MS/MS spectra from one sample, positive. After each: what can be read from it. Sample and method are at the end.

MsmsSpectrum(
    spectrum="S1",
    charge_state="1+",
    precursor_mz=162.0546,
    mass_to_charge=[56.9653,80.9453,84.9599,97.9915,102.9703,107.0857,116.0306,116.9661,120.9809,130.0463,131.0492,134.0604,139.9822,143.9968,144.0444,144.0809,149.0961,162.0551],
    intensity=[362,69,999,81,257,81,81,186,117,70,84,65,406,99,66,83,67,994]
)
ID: Ion formula probably C9H8NO2+. This scan alone may not settle the call. Some main peaks are unassigned, so the spectrum may be mixed. It comes off at 1.3 min.

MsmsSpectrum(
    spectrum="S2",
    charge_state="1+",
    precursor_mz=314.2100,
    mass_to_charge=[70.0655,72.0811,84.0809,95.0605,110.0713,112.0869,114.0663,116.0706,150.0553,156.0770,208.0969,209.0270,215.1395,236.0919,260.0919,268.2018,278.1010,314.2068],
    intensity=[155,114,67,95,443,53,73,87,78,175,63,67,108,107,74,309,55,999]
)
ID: Small ions: 116.0706 C5H10NO2+, 95.0605 C5H7N2+, 84.0809 C5H10N+, 72.0811 C4H10N+, 70.0655 C4H8N+. No formula scored well. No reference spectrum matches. It comes off at 1.3 min.

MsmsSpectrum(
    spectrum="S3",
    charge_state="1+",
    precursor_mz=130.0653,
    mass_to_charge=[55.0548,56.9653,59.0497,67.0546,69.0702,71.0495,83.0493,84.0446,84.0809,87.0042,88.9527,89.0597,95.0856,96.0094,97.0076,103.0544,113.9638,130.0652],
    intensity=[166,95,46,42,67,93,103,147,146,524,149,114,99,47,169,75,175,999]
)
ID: Ion formula probably C9H8N+. This scan alone may not settle the call. Some main peaks are unassigned, so the spectrum may be mixed. It comes off at 1.3 min.

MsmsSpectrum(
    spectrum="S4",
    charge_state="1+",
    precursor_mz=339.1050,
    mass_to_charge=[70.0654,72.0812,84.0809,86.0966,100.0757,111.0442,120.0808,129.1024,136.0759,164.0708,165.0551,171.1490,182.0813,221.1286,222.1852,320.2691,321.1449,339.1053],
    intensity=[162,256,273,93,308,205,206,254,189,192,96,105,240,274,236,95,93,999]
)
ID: Small ions: 120.0808 C8H10N+, 86.0966 C5H12N+, 84.0809 C5H10N+, 72.0812 C4H10N+, 70.0654 C4H8N+. No formula scored well. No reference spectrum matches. It comes off at 1.3 min.

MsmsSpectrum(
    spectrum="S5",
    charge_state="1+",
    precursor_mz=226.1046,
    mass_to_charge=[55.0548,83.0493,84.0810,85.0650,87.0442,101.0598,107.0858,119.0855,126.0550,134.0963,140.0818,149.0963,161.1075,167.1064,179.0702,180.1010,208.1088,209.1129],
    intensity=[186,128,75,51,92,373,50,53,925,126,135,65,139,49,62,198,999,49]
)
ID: Small ions: 87.0442 C4H7O2+, 84.0810 C5H10N+, 55.0548 C4H7+. No formula scored well. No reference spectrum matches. It comes off at 1.3 min.

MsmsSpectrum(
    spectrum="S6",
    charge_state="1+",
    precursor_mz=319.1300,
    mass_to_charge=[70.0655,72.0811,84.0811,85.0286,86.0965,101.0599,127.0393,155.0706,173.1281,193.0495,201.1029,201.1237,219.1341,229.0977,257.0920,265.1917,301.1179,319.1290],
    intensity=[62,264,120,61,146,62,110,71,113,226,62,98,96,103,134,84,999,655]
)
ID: Small ions: 86.0965 C5H12N+, 85.0286 C4H5O2+, 84.0811 C5H10N+, 72.0811 C4H10N+, 70.0655 C4H8N+. Tentative formulas, best first: C16H19N2O5+ (91% of fragment height). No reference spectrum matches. It comes off at 1.3 min.

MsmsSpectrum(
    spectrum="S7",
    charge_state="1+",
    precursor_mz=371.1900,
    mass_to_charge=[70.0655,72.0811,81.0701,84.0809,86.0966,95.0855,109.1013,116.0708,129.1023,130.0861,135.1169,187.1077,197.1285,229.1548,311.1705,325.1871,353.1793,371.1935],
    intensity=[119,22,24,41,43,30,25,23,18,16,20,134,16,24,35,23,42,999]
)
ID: Precursor loses H2O to 353.1793, C2H4O2 to 311.1705. Small ions: 135.1169 C10H15+, 116.0708 C5H10NO2+, 109.1013 C8H13+, 95.0855 C7H11+, 86.0966 C5H12N+, 84.0809 C5H10N+, 81.0701 C6H9+, 72.0811 C4H10N+, 70.0655 C4H8N+. Tentative formulas, best first: C16H27N4O6+ (100% of fragment height). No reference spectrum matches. It comes off at 1.3 min.

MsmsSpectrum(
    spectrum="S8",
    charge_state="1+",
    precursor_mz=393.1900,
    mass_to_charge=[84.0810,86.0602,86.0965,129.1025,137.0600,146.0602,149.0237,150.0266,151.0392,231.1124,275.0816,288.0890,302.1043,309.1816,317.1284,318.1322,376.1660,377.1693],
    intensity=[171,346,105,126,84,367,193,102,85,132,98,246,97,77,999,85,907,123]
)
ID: Ion formula probably C22H25N4O3+. This scan alone may not settle the call. Confidence 0.68. It comes off at 1.3 min.
Peak assignments: 84.0810 = C5H10N+; 86.0602 = C4H8NO+; 86.0965 = C5H12N+; 129.1025 = C6H13N2O+; 137.0600 = C8H9O2+; 146.0602 = C9H8NO+; 149.0237 = C8H5O3+; 151.0392 = C8H7O3+; 231.1124 = C13H15N2O2+; 275.0816 = C17H11N2O2+; 288.0890 = C18H12N2O2+•; 317.1284 = C20H17N2O2+ loss of C2H8N2O; 376.1660 = C22H22N3O3+ loss of NH3
Candidates for C22H21N3O3 [M+NH4]+, with the chance of each: COc1ccc2[nH]c(C=C3C(=O)Nc4ccccc43)c(CCNC(C)=O)c2c1 (in silico) 0.11; none of these 0.89

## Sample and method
Organism or sample type: Homo sapiens
MS platform: Q Exactive
Sample metadata: method: C18 positive ESI, Q Exactive; clinical group: healthy; extract: ethanol-water (9:1); material: feces
Data set: Amerindians UrbanizationGradient
Tags: feces, urine, skin, urban
Repository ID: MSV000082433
